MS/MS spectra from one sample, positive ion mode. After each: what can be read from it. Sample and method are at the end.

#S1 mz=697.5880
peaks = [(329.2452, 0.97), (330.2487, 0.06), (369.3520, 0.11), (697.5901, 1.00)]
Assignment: Likely formula C47H78O2 ([M+Na]+, ion C47H78NaO2+). Class: Steroids and steroid derivatives. RT 1707 s.
Peak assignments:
m/z 697.5901 C47H78NaO2+ precursor
m/z 369.3520 C27H45+
m/z 329.2452 C20H34NaO2+

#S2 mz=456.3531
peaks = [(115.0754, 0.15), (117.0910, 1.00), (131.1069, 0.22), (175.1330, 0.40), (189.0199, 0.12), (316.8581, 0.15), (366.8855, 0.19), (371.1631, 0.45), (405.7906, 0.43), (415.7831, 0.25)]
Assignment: Small ions: 131.1069 C7H15O2+, 117.0910 C6H13O2+, 115.0754 C6H11O2+. RT 226 s.

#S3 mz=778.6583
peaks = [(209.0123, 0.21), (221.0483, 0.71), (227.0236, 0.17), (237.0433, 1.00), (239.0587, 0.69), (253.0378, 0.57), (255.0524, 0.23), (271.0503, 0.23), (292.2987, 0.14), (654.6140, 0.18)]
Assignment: No confident match or formula. RT 1558 s.

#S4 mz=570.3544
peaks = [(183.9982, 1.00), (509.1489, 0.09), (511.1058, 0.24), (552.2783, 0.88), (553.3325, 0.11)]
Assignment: Best ion formula, uncertain: C30H53NO7P+. This scan alone may not settle the call. Some main peaks are unassigned, so the spectrum may be mixed. RT 405 s.

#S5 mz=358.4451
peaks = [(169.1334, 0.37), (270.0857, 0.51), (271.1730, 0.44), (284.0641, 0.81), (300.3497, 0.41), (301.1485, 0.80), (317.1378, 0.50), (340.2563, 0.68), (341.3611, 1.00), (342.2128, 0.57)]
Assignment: Unknown. RT 623 s.

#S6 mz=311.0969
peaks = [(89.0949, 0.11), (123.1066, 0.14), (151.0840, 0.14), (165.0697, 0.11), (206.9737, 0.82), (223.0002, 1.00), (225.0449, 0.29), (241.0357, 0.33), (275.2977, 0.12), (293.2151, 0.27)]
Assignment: Likely siloxane background ion. This scan alone may not settle the call. RT 992 s.

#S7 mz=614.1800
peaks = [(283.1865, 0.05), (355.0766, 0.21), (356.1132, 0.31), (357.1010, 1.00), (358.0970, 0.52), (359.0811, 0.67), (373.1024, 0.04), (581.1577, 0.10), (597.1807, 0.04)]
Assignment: Tentative formulas, best first: C29H32N3O10S+ (score 0.14, explains 97%). RT 1212 s.

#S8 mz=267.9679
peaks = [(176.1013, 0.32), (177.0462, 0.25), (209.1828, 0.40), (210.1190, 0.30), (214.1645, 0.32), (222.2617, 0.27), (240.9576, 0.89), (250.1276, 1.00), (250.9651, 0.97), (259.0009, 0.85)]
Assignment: Likely inorganic or metal-containing ion. This scan alone may not settle the call. RT 122 s.

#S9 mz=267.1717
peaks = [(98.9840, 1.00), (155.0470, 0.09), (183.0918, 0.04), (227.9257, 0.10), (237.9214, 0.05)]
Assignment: Likely Tributyl phosphate, CCCCOP(=O)(OCCCC)OCCCC (C12H27O4P, [M+H]+). Class: Organic phosphoric acids and derivatives. RT 359 s.
Peak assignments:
m/z 155.0470 C4H12O4P+ (loss of C8H16)
m/z 98.9840 H4O4P+ (loss of C12H24)
Ranked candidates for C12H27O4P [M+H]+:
Tributyl phosphate, CCCCOP(=O)(OCCCC)OCCCC (89%)
not listed (11%)

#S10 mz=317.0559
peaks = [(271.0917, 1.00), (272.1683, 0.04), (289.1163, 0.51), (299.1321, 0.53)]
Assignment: Best ion formula, uncertain: C16H11ClN4Na+. Some main peaks are unassigned, so the spectrum may be mixed. RT 129 s.

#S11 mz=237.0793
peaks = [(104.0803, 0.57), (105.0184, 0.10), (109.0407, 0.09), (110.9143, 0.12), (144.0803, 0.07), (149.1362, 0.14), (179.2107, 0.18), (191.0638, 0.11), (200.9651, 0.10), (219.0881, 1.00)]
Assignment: Small ions: 144.0803 C10H10N+, 105.0184 C3H5O4+. RT 503 s.

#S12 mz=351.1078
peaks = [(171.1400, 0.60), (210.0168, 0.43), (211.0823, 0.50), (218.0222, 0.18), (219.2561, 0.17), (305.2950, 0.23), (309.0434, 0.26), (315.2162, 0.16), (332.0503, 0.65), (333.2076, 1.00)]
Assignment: Unassigned. RT 142 s.

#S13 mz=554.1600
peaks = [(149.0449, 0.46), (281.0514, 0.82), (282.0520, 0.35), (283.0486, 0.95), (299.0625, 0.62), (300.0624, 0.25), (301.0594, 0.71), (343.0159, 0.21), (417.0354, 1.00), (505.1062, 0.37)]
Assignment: Small ions: 149.0449 C5H9O5+. RT 938 s.

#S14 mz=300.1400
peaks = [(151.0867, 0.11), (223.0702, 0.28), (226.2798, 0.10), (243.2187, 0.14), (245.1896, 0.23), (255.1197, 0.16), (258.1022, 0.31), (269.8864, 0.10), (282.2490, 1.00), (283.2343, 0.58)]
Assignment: Neutral losses: CH3NO to 255.1197. RT 2040 s.

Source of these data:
Species: Homo sapiens
Instrument: LTQ Velos ETD
Material: blood plasma
Method: LC-MS/MS lipidomics, positive mode
Clinical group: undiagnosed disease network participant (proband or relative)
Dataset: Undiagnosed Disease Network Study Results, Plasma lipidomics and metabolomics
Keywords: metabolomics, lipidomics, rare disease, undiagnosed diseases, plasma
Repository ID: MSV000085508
